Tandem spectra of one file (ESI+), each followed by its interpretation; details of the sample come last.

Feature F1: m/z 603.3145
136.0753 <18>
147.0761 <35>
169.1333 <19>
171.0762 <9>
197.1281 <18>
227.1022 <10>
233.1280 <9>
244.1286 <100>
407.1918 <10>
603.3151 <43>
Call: [M+H]+ of C29H42N6O8; probably CC(C)C(N)C(=O)N1CCCC1C(=O)NC(Cc1ccc(O)cc1)C(=O)N1CCCC1C(=O)NC(CCC(N)=O)C(=O)O or a near isomer. Class: Polypeptides. Observed at 1.7 min.
Chance of each structure for C29H42N6O8 [M+H]+: CC(C)C(N)C(=O)N1CCCC1C(=O)NC(Cc1ccc(O)cc1)C(=O)N1CCCC1C(=O)NC(CCC(N)=O)C(=O)O 76% | none of these 24%
Assigned peaks: m/z 136.0753 C8H10NO+ | m/z 147.0761 C5H11N2O3+ | m/z 169.1333 C9H17N2O+ | m/z 171.0762 C7H11N2O3+ | m/z 197.1281 C10H17N2O2+ | m/z 227.1022 C10H15N2O4+ | m/z 233.1280 C13H17N2O2+ | m/z 244.1286 C10H18N3O4+ | m/z 407.1918 C19H27N4O6+ | m/z 603.3151 C29H43N6O8+ precursor

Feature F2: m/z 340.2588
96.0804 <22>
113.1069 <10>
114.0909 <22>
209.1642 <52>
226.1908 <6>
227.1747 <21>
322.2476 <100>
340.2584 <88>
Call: [M+H]+ of C18H33N3O3, probably O=C1CCCCCNC(=O)CCCCCNC(=O)CCCCCN1. Class: Lactams. Observed at 1.9 min.
Chance of each structure for C18H33N3O3 [M+H]+: O=C1CCCCCNC(=O)CCCCCNC(=O)CCCCCN1 75% | none of these 25%
Assigned peaks: m/z 96.0804 C6H10N+ | m/z 113.1069 C6H13N2+ | m/z 114.0909 C6H12NO+ | m/z 209.1642 C12H21N2O+ | m/z 226.1908 C12H24N3O+ | m/z 227.1747 C12H23N2O2+ | m/z 322.2476 C18H32N3O2+ loss of H2O | m/z 340.2584 C18H34N3O3+ precursor

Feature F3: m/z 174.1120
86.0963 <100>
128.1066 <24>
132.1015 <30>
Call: [M+H]+ of C8H15NO3; a weak lead is N-acetyl-l-leucine, CC(=O)NC(CC(C)C)C(=O)O or something close to it. Class: Carboxylic acids and derivatives. Observed at 2.0 min.
Chance of each structure for C8H15NO3 [M+H]+: N-acetyl-l-leucine, CC(=O)NC(CC(C)C)C(=O)O 63% | N-Acetyl-allo-isoleucine, CCC(C)C(NC(C)=O)C(=O)O 6% | N-acetyl-d-norleucine, CCCCC(NC(C)=O)C(=O)O 6% | none of these 25%
Assigned peaks: m/z 86.0963 C5H12N+ loss of C3H4O3 | m/z 128.1066 C7H14NO+ loss of CH2O2 | m/z 132.1015 C6H14NO2+ loss of C2H2O

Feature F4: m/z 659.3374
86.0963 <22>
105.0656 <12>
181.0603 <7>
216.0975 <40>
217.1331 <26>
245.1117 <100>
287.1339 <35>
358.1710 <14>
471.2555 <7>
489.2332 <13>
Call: [M+H]+ of C32H46N6O9; a weak lead is CC(NC(=O)C(N)C(C)C)C(=O)N1CCCC1C(=O)NC(Cc1ccccc1)C(=O)N1CCCC1C(=O)NC(CCC(=O)O)C(=O)O or something close to it. Class: Carboxylic acids and derivatives. Observed at 2.2 min.
Assigned peaks: m/z 86.0963 C5H12N+ | m/z 105.0656 C3H9N2O2+ | m/z 181.0603 C8H9N2O3+ | m/z 216.0975 C8H14N3O4+ | m/z 217.1331 C13H17N2O+ | m/z 245.1117 C10H17N2O5+ | m/z 358.1710 C14H24N5O6+ | m/z 489.2332 C24H33N4O7+

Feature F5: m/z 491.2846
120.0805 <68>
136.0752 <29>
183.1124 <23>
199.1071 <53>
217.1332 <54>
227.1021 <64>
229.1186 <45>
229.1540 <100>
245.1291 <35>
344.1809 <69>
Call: Tentative composition C25H39N4O6+. Observed at 2.3 min.
Assigned peaks: m/z 120.0805 C8H10N+ | m/z 136.0752 C8H10NO+ | m/z 183.1124 C9H15N2O2+ | m/z 199.1071 C9H15N2O3+ | m/z 217.1332 C13H17N2O+ | m/z 227.1021 C10H15N2O4+ | m/z 229.1186 C10H17N2O4+ | m/z 229.1540 C11H21N2O3+ | m/z 245.1291 C14H17N2O2+ | m/z 344.1809 C15H26N3O6+

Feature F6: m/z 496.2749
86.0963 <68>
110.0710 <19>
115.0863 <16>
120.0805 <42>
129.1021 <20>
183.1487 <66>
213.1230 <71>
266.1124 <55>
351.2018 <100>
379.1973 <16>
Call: Likely formula C23H37N5O7 ([M+H]+, ion C23H38N5O7+). Class: Polypeptides. This scan alone may not settle the call. Observed at 2.3 min.
Chance of each structure for C23H37N5O7 [M+H]+: CCC(C)C(NC(=O)C1CCCN1C(=O)CNC(=O)C1CCC(=O)N1)C(=O)NC(C(=O)O)C(C)C (in silico) 13% | CC(C)CC(NC(=O)C1CCCN1C(=O)CNC(=O)C1CCC(=O)N1)C(=O)NC(C(=O)O)C(C)C (in silico) 3% | none of these 84%
Assigned peaks: m/z 86.0963 C5H12N+ | m/z 110.0710 C5H8N3+ | m/z 115.0863 C5H11N2O+ | m/z 120.0805 C8H10N+ | m/z 129.1021 C6H13N2O+ | m/z 183.1487 C10H19N2O+ | m/z 213.1230 C10H17N2O3+ | m/z 266.1124 C12H16N3O4+ | m/z 351.2018 C17H27N4O4+ | m/z 379.1973 C18H27N4O5+

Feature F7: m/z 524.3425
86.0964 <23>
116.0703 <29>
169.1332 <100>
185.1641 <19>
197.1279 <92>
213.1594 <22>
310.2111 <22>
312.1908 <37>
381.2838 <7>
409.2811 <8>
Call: [M+H]+ of C26H45N5O6; a weak lead is CC(C)CC(NC(=O)C(N)C(C)C)C(=O)N1CCCC1C(=O)NC(C(=O)N1CCCC1C(=O)O)C(C)C or something close to it. Class: Polypeptides. Observed at 2.4 min.
Chance of each structure for C26H45N5O6 [M+H]+: CC(C)CC(NC(=O)C(N)C(C)C)C(=O)N1CCCC1C(=O)NC(C(=O)N1CCCC1C(=O)O)C(C)C 59% | CCC(C)C(NC(=O)C(N)C(C)C)C(=O)N1CCCC1C(=O)NC(C(=O)N1CCCC1C(=O)O)C(C)C (in silico) 3% | none of these 38%
Assigned peaks: m/z 86.0964 C5H12N+ | m/z 116.0703 C5H10NO2+ | m/z 169.1332 C9H17N2O+ | m/z 185.1641 C10H21N2O+ | m/z 197.1279 C10H17N2O2+ | m/z 213.1594 C11H21N2O2+ | m/z 310.2111 C16H28N3O3+ | m/z 312.1908 C15H26N3O4+ | m/z 381.2838 C20H37N4O3+

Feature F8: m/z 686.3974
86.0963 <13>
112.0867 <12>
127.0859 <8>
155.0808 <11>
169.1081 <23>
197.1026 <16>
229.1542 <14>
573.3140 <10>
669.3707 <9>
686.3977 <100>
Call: [M+H]+ of C33H51N9O7; a weak lead is CCC(C)C(NC(=O)C1CCCN1C(=O)C(Cc1ccccc1)NC(=O)C1CCCN1C(=O)CNC(=O)C(N)CCCNC(=N)N)C(=O)O or something close to it. Class: Polypeptides. Observed at 2.4 min.
Chance of each structure for C33H51N9O7 [M+H]+: CCC(C)C(NC(=O)C1CCCN1C(=O)C(Cc1ccccc1)NC(=O)C1CCCN1C(=O)CNC(=O)C(N)CCCNC(=N)N)C(=O)O 65% | none of these 35%
Assigned peaks: m/z 86.0963 C5H12N+ | m/z 112.0867 C5H10N3+ | m/z 127.0859 C6H11N2O+ | m/z 155.0808 C7H11N2O2+ | m/z 169.1081 C7H13N4O+ | m/z 197.1026 C8H13N4O2+ | m/z 229.1542 C11H21N2O3+ | m/z 573.3140 C27H41N8O6+ | m/z 669.3707 C33H49N8O7+ loss of NH3 | m/z 686.3977 C33H52N9O7+ precursor

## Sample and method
Organism: Homo sapiens
Mass spectrometer: Q Exactive
Preparation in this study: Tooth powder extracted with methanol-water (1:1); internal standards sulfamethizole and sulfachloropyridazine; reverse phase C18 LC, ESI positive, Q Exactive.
Material: tooth powder
Clinical group: no disease reported
Extract: methanol-water (1:1)
Method: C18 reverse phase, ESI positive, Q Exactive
Title: phase2 1000 teeth
Accession: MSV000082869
